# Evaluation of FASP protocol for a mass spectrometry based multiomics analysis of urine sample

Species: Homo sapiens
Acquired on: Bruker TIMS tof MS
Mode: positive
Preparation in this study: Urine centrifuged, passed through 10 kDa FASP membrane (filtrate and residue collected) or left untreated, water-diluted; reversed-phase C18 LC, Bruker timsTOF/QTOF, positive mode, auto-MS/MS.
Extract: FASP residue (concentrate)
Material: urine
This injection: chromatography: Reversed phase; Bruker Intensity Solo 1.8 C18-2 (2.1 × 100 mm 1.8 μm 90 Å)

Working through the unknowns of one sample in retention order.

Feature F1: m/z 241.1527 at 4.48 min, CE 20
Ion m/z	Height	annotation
42.0341	31	C2H4N+
43.0424	9
44.9976	7	CHO2+
55.0252	7
55.0544	7	C4H7+
58.0648	70	C3H8N+
59.0508	6
67.0552	7
70.0657	6
84.0449	6
122.0223	6	C6H4NO2+
128.1087	7
137.1063	6	C8H13N2+
150.0628	7
178.0960	7
196.0971	7
212.1037	8
241.1527	100	precursor
Tentative composition C12H21N2O3+.

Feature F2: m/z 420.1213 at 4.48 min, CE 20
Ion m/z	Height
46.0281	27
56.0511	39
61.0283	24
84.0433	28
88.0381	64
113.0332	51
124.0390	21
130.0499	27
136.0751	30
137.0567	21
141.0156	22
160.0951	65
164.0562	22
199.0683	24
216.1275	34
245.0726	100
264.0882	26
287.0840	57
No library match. No confident formula. Small ions: 136.0751 C8H10NO+, 88.0381 C3H6NO2+, 84.0433 C4H6NO+, 61.0283 C2H5O2+. Often a marker: 136.0751 (tyrosine immonium), 84.0433 (glutamate or glutamine fragment); isomers are possible.

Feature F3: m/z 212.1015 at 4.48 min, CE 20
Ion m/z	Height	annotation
43.0218	31
43.0291	40
44.0128	73	CH2NO+
44.0491	100	C2H6N+
53.0129	22	C2HN2+
55.0166	28	C3H3O+
56.0488	41	C3H6N+
66.0347	24
71.0677	69
84.0809	64	C5H10N+
87.0531	37
125.0723	24
139.1046	23
147.0889	23
149.1111	31
166.0954	46	C8H12N3O+ (CH2O2 lost)
194.0724	29
195.0740	39
Tentative composition C9H14N3O3+. A better scan would help confirm this.

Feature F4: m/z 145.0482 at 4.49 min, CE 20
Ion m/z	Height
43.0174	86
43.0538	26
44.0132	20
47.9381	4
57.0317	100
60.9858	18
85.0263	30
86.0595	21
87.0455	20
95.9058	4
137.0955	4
Ion formula C6H9O4+; adduct and structure open. Much of the strong signal is not assigned to this ion.

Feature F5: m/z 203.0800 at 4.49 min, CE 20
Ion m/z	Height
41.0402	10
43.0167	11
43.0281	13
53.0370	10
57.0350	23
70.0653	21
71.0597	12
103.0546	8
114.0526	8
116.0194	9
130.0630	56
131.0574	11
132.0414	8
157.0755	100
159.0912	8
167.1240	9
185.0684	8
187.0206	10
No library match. No confident formula. Mass differences fit CH2O2 to 157.0755. Small ions: 71.0597 C3H7N2+.

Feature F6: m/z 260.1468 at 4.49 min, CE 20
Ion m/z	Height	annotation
43.0177	30	C2H3O+
44.0491	9	C2H6N+
57.0323	11	C3H5O+
60.0805	100	C3H10N+
71.0481	14	C4H7O+
85.0279	85	C4H5O2+
99.0426	28	C5H7O2+
107.0473	12
119.0491	10	C8H7O+
136.0748	78	C8H10NO+
144.1010	9	C7H14NO2+
163.0754	9
165.0528	12	C9H9O3+ (C3H13NO2 lost)
180.0997	7	C10H14NO2+ (C2H8O3 lost)
201.0746	14	C9H13O5+ (C3H9N lost)
202.0776	9
216.0316	44
260.1467	58	precursor
Tentatively the lipid CAR 5:1;O (C12H21NO5, [M+H]+).

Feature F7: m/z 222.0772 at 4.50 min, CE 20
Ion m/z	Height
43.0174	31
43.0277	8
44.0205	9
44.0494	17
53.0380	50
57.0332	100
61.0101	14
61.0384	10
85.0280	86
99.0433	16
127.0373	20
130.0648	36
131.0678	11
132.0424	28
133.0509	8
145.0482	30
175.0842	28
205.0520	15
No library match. Formula candidates: C8H16NO4S+ (score 0.92, explains 59%). Top candidate: [M+H]+ of C8H15NO4S. Under C8H16NO4S+: fragment formulas: 205.0520 C8H13O4S+, 145.0482 C6H9O4+, 127.0373 C6H7O3+, 99.0433 C5H7O2+, 85.0280 C4H5O2+, 61.0101 C2H5S+, 57.0332 C3H5O+, 53.0380 C4H5+, 44.0494 C2H6N+, 43.0174 C2H3O+. Mass differences fit NH3 to 205.0520.

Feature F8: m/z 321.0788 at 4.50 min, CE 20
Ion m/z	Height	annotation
43.0177	97	C2H3O+
44.0202	12
45.0336	29	C2H5O+
46.0646	7
53.0388	14	C4H5+
57.0322	8	C3H5O+
60.0433	12
67.0172	7	C4H3O+
71.0124	19	C3H3O2+
99.0432	27	C5H7O2+
113.0226	15	C5H5O3+
127.0380	29	C6H7O3+
136.0726	7
140.9910	7
141.0176	23	C6H5O4+
145.0491	100	C6H9O4+
215.1395	6
262.1440	8
Ion C12H17O10+, likely [M+H]+ of C12H16O10; structure open.

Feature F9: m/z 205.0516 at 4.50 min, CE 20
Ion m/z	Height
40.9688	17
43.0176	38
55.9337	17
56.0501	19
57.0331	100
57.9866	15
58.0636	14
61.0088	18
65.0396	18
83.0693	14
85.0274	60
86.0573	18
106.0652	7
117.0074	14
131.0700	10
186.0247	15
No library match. No confident formula. Small ions: 85.0274 C4H5O2+, 57.0331 C3H5O+, 43.0176 C2H3O+.

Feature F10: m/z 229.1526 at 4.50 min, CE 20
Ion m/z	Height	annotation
44.0495	3	C2H6N+
55.0183	2	C3H3O+
58.0645	19	C3H8N+
59.0730	5
60.0804	28	C3H10N+
61.0833	1
70.0645	28	C4H8N+
71.0676	3
72.0813	1
96.0813	1
114.0537	2	C5H8NO2+
114.0892	1
124.0738	3	C7H10NO+
125.0796	1
142.0850	29	C7H12NO2+ (C4H9NO lost)
143.0886	3
170.0789	3
229.1528	100	precursor
Tentatively Tmap, CC(C(=O)N1CCCC1C(=O)[O-])[N+](C)(C)C (C11H21N2O3, [M]+).
Ranked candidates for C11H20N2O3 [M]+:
Tmap, CC(C(=O)N1CCCC1C(=O)[O-])[N+](C)(C)C 69%
something else 31%

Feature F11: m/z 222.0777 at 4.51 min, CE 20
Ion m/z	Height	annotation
43.0181	21	C2H3O+
44.0487	15
45.0334	18	C2H5O+
53.0372	9	C4H5+
57.0330	80	C3H5O+
61.0099	22	C2H5S+
77.0379	13	C6H5+
85.0273	100	C4H5O2+
103.0531	13	C8H7+
127.0371	16	C6H7O3+ (C2H9NOS lost)
128.0403	11
130.0633	58
132.0438	19
136.0427	9
145.0468	37
145.0569	12
158.0598	39
175.0861	20
Tentative composition C8H16NO4S+. This spectrum alone may not be enough to confirm it.

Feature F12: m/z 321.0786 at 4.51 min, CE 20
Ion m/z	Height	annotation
43.0180	100	C2H3O+
45.0339	6	C2H5O+
53.0387	12	C4H5+
55.0181	15	C3H3O+
57.0329	10	C3H5O+
60.0442	11
71.0118	6	C3H3O2+
71.0496	26	C4H7O+
73.0280	6	C3H5O2+
95.0104	9
99.0437	15	C5H7O2+
127.0380	16	C6H7O3+
141.0201	7
145.0481	69	C6H9O4+
146.0519	12
205.1163	5
216.0312	6
262.0374	7
Ion C12H17O10+, likely [M+H]+ of C12H16O10; structure open.

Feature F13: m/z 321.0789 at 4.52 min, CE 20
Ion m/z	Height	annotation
43.0176	100	C2H3O+
45.0333	8	C2H5O+
53.0380	14	C4H5+
55.0171	9	C3H3O+
57.0324	9	C3H5O+
71.0119	4
71.0486	8	C4H7O+
72.0801	7
73.0272	8	C3H5O2+
85.0270	5	C4H5O2+
99.0430	8	C5H7O2+
113.0212	6
127.0380	12	C6H7O3+
129.0675	4
136.0748	5
141.0177	6	C6H5O4+
145.0481	47	C6H9O4+
146.0515	4
Ion C12H17O10+, likely [M+H]+ of C12H16O10; structure open.

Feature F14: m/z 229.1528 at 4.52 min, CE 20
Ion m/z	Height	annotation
41.0384	2
44.0490	1
45.0566	1
55.0173	1
58.0646	23	C3H8N+
59.0729	2
60.0803	29	C3H10N+
61.0836	2
68.0482	2	C4H6N+
70.0647	35	C4H8N+
114.0545	3	C5H8NO2+
114.0904	1
116.0698	1
124.0746	2	C7H10NO+
142.0852	44	C7H12NO2+ (C4H9NO lost)
143.0882	3
170.0790	2	C8H12NO3+ (C3H9N lost)
229.1532	100	precursor
Tentatively Tmap, CC(C(=O)N1CCCC1C(=O)[O-])[N+](C)(C)C (C11H21N2O3, [M]+).
Ranked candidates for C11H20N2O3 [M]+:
Tmap, CC(C(=O)N1CCCC1C(=O)[O-])[N+](C)(C)C 69%
something else 31%

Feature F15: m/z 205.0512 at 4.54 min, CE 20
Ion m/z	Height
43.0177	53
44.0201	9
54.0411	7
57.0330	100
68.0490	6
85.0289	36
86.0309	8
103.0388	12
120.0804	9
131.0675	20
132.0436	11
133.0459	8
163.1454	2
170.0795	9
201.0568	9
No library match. No confident formula. Small ions: 57.0330 C3H5O+, 43.0177 C2H3O+.

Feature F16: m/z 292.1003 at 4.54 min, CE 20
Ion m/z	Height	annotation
41.0382	33	C3H5+
42.0329	50	C2H4N+
44.0489	60	C2H6N+
45.0334	49	C2H5O+
55.0543	36	C4H7+
56.9430	30
60.0444	91	C2H6NO+
66.0326	30	C4H4N+
68.8874	35
72.0812	100	C4H10N+
74.0609	30
84.0795	45	C5H10N+
86.0591	66	C4H8NO+
118.0844	29	C5H12NO2+
146.0805	42	C6H12NO3+
146.9693	39
165.0526	29	C9H9O3+
209.0919	54
Tentative composition C11H18NO8+. A better scan would help confirm this.
Ranked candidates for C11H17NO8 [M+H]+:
5-N-Acetyl-2-deoxy-2,3-didehydro-neuraminic acid, CC(=O)NC1C(O)C=C(C(=O)O)OC1C(O)C(O)CO 36%
something else 64%

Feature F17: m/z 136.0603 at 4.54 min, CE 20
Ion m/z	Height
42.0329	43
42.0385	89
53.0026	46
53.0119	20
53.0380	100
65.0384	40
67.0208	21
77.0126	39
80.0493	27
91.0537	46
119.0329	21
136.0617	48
Ion formula C5H6N5+; adduct and structure open. May be an in-source fragment.

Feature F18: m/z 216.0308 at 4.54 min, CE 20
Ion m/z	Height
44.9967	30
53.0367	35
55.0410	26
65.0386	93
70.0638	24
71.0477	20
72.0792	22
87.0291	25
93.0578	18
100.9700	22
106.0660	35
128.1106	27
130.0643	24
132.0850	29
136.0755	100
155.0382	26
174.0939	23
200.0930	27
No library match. No confident formula. Mass differences fit SO3 to 136.0755. Small ions: 65.0386 C5H5+.

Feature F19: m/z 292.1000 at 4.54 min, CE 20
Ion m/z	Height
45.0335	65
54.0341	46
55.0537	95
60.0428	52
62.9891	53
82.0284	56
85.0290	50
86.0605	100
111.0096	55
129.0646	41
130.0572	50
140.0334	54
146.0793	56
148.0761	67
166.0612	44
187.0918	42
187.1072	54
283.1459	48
Tentative composition C11H18NO8+.

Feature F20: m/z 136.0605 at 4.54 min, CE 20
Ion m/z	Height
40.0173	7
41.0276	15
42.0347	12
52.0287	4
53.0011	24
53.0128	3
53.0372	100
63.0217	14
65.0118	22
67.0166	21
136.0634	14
Tentative composition C5H6N5+. May be an in-source fragment.

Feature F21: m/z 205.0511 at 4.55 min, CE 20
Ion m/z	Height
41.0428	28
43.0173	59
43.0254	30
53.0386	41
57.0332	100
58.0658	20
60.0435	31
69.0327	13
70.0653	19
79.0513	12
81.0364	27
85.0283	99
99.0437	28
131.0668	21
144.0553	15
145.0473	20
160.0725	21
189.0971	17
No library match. No confident formula. Small ions: 99.0437 C5H7O2+, 85.0283 C4H5O2+, 69.0327 C4H5O+, 57.0332 C3H5O+, 53.0386 C4H5+, 43.0173 C2H3O+.

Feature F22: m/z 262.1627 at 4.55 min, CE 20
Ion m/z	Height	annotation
43.0176	7	C2H3O+
44.0495	5	C2H6N+
55.0542	6	C4H7+
57.0328	10	C3H5O+
59.0489	38	C3H7O+
60.0806	54	C3H10N+
85.0274	100	C4H5O2+
86.0308	7
86.0958	9	C5H12N+
118.0629	6
119.0471	19
136.0746	75	C8H10NO+
145.0479	39	C6H9O4+
165.0515	9
185.0788	12	C9H13O4+ (C3H11NO lost)
202.9983	5
216.0301	62
262.1627	79	precursor
Tentatively the lipid CAR 5:0;O (C12H23NO5, [M+H]+).

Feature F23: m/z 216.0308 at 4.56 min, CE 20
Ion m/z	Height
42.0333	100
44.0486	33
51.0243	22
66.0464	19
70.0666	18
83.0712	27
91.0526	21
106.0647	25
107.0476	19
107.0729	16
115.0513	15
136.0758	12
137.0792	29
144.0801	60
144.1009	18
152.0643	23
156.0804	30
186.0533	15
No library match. No confident formula. Mass differences fit SO3 to 136.0758. Small ions: 106.0647 C7H8N+, 42.0333 C2H4N+.

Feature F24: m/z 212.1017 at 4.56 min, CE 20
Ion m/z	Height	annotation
41.0388	15	C3H5+
43.0545	11	C3H7+
44.0130	20	CH2NO+
44.0491	100	C2H6N+
44.0591	21
55.9356	13
56.0491	13	C3H6N+
58.0648	14	C3H8N+
67.0414	13
70.0644	55	C4H8N+
123.0915	28	C7H11N2+ (C2H3NO3 lost)
137.1031	9
138.1006	19	C7H12N3+ (C2H2O3 lost)
156.1106	9
166.0961	97	C8H12N3O+ (CH2O2 lost)
166.1237	11
195.0847	10
212.1018	22	precursor
Tentative composition C9H14N3O3+. A better scan would help confirm this.

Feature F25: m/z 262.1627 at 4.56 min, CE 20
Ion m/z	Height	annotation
43.0174	7	C2H3O+
44.0487	7	C2H6N+
59.0492	23	C3H7O+
59.0724	7
60.0803	91	C3H10N+
85.0274	100	C4H5O2+
86.0306	8
91.0526	7	C7H7+
119.0484	12	C8H7O+
123.0444	4
136.0745	61	C8H10NO+
144.1005	21	C7H14NO2+
145.0488	38	C6H9O4+
165.0543	7
185.0784	12
216.0303	42
217.0338	5
262.1630	90	precursor
Tentatively the lipid CAR 5:0;O (C12H23NO5, [M+H]+).
